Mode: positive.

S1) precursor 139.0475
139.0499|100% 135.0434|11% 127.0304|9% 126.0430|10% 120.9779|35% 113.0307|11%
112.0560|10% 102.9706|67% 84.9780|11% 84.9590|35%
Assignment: Likely inorganic or metal-containing ion. Eluted at 87 s.

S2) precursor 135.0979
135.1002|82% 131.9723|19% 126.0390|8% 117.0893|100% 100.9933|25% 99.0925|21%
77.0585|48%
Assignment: Low-mass fragments fit 77.0585 C3H9O2+. Eluted at 52 s.

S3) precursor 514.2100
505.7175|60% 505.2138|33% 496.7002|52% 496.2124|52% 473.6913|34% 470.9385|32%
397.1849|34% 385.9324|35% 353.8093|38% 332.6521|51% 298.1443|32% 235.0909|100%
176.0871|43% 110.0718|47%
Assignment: Unknown. Eluted at 117 s.

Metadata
Organism or sample type: Homo sapiens
MS platform: maXis
Preparation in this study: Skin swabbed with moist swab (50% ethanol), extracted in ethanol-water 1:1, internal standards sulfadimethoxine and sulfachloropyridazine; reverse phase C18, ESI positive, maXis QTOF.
Run details: extract: ethanol-water 1:1; method: C18 reverse phase, ESI positive, maXis; material: facial skin swab; clinical group: healthy
Dataset: Shiseido skin samples
Keywords: skin, beauty products
